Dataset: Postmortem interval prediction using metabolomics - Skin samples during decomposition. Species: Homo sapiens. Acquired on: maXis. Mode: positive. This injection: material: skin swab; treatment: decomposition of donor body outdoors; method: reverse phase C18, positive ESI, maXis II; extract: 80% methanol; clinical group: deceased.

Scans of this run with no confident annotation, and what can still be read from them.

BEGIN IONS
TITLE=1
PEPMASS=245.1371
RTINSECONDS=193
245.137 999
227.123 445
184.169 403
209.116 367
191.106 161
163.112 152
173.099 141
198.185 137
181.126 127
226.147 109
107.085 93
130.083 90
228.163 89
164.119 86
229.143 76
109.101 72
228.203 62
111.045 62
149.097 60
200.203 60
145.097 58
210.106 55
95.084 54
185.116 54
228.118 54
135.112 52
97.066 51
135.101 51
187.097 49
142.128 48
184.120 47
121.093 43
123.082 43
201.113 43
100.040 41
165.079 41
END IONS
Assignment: The ion is C12H21O5+. A better scan would help confirm this.

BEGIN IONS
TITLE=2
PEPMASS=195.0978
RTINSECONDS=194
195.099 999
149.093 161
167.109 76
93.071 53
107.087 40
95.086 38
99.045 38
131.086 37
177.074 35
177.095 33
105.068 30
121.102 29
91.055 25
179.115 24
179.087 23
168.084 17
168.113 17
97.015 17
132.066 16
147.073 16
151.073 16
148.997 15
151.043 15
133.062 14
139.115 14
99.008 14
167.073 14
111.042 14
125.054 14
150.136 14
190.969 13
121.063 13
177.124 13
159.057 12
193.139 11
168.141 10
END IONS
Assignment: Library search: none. Formula: undetermined. Precursor loses CH2O2 to 149.093. By mass alone: 121.102 C9H13+, 107.087 C8H11+, 95.086 C7H11+, 93.071 C7H9+.

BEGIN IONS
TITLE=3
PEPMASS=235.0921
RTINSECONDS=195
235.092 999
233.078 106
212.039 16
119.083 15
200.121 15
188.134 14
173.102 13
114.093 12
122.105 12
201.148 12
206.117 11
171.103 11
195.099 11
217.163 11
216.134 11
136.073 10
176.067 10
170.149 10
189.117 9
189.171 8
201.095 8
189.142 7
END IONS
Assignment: Tentative composition C11H16NaO4+. A better scan would help confirm this.

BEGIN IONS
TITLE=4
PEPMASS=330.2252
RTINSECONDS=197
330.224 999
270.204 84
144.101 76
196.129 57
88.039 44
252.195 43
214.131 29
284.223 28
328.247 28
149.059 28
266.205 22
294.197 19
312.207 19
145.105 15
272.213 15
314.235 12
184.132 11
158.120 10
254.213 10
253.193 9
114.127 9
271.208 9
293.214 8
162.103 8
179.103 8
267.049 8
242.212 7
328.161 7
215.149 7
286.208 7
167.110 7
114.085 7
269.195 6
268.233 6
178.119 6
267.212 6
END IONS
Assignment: Tentative composition C17H32NO5+.
Peaks: m/z 330.224 C17H32NO5+ precursor; m/z 284.223 C16H30NO3+ (loss of CH2O2); m/z 270.204 C15H28NO3+ (loss of C2H4O2); m/z 254.213 C15H28NO2+ (loss of C2H4O3); m/z 252.195 C15H26NO2+ (loss of C2H6O3); m/z 242.212 C14H28NO2+ (loss of C3H4O3); m/z 184.132 C10H18NO2+; m/z 149.059 C9H9O2+; m/z 144.101 C7H14NO2+; m/z 114.127 C7H16N+; m/z 88.039 C3H6NO2+

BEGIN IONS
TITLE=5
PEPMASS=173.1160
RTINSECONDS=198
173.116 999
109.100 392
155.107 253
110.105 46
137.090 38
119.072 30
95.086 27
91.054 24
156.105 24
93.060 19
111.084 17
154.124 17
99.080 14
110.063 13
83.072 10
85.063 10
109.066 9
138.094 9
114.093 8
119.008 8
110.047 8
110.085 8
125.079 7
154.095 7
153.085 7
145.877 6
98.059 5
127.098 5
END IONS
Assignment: C9H17O3+; most likely C9H16O3 as [M+H]+. No structure assigned. A better scan would help confirm this.
Peaks: m/z 173.116 C9H17O3+ precursor; m/z 155.107 C9H15O2+ (loss of H2O); m/z 109.100 C8H13+ (loss of CH2O2 + H2O); m/z 95.086 C7H11+ (loss of C2H6O3); m/z 91.054 C7H7+ (loss of C2H10O3)

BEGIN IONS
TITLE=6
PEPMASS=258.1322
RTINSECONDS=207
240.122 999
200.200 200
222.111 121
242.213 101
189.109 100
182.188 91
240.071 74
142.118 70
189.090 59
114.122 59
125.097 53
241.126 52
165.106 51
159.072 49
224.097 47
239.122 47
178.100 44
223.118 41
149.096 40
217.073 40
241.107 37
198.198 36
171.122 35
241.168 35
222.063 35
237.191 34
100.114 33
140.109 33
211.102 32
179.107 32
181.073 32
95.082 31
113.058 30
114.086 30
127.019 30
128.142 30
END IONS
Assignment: Tentative composition C12H20NO5+.
Peaks: m/z 240.122 C12H18NO4+ (loss of H2O); m/z 222.111 C12H16NO3+ (loss of 2 H2O); m/z 125.097 C8H13O+

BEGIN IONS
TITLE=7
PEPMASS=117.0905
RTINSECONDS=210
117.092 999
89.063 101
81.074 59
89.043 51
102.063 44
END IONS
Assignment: C6H13O2+; most likely C6H12O2 as [M+H]+. No structure assigned.

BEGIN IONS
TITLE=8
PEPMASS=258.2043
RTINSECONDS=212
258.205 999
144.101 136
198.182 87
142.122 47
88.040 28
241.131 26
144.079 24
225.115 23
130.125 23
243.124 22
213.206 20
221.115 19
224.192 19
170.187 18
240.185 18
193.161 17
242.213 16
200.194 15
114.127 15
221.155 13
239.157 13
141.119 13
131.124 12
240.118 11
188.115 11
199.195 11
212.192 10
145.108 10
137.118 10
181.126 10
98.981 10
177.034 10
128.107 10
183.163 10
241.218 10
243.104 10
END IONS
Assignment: Tentative composition C14H28NO3+. A better scan would help confirm this.

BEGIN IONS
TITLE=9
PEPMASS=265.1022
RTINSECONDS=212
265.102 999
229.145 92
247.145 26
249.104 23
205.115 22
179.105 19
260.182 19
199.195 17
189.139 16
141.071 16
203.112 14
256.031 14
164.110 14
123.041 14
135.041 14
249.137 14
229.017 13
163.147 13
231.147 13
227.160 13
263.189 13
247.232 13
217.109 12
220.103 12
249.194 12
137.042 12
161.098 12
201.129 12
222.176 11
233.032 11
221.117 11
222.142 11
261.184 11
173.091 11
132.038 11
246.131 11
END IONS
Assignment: Tentative composition C12H18NaO5+. Another ion of the same compound would help confirm this.

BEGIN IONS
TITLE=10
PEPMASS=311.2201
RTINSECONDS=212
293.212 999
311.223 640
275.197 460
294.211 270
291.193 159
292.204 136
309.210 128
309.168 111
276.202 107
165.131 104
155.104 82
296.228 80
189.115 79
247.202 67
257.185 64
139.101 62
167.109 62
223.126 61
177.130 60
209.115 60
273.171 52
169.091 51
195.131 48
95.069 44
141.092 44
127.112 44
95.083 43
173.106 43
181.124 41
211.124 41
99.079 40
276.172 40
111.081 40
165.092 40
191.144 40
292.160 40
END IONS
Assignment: C18H31O4+; most likely C18H30O4 as [M+H]+. No structure assigned.

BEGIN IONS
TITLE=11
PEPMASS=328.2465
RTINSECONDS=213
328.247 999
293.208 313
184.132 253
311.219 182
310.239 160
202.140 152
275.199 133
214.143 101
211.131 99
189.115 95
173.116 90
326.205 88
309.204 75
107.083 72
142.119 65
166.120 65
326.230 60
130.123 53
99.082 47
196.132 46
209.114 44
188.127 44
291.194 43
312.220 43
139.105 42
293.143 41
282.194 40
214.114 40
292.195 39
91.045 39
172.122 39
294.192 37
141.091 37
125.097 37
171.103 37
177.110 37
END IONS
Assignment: Tentative composition C18H34NO4+.

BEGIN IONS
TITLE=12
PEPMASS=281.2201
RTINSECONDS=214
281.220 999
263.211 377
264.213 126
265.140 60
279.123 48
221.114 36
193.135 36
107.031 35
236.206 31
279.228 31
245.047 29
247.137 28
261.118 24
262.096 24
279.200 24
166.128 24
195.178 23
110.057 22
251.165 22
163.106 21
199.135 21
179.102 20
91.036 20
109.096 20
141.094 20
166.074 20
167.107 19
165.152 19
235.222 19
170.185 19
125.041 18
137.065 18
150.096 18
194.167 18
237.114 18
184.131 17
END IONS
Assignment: Tentative composition C16H29N2O2+. A better scan would help confirm this.
Peaks: m/z 281.220 C16H29N2O2+ precursor; m/z 263.211 C16H27N2O+ (loss of H2O); m/z 193.135 C11H17N2O+ (loss of C5H12O); m/z 167.107 C10H15O2+

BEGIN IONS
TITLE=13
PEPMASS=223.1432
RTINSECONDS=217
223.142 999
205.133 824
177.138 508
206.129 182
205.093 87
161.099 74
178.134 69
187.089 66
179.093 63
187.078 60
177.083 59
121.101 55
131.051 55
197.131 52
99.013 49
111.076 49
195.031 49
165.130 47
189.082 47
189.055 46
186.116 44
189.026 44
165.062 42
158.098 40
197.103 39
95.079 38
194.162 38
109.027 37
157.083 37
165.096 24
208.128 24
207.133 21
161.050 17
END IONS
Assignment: Tentative composition C12H19N2O2+.
Peaks: m/z 223.142 C12H19N2O2+ precursor; m/z 205.133 C12H17N2O+ (loss of H2O); m/z 197.131 C10H17N2O2+ (loss of C2H2); m/z 177.138 C11H17N2+ (loss of CH2O2); m/z 121.101 C9H13+; m/z 109.027 C6H5O2+

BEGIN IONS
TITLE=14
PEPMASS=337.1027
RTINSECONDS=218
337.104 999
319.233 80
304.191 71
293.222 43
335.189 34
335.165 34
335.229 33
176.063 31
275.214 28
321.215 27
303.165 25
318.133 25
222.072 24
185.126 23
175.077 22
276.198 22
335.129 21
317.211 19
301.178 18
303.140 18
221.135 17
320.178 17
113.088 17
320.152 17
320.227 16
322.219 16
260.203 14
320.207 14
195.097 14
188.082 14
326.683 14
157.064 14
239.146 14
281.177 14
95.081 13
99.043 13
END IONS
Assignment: Tentative composition C18H18NaO5+. Another ion of the same compound would help confirm this.

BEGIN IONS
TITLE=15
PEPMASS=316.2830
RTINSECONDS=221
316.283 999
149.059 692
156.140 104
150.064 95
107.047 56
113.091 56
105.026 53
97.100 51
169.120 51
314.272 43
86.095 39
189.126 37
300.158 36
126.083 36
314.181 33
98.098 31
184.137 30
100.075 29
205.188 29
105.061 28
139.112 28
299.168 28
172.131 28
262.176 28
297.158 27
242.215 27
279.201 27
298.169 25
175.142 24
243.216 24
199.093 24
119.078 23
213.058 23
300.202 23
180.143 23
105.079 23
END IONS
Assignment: Tentative composition C18H38NO3+.

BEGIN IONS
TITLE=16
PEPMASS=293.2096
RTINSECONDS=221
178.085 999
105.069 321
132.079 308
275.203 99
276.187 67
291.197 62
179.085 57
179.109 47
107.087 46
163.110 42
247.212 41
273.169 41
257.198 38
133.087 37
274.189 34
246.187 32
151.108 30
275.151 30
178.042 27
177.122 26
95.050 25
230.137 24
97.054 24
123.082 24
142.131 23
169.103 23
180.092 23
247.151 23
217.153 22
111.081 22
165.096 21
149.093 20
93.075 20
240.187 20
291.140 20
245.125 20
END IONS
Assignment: Tentative composition C18H29O3+. A better scan would help confirm this.
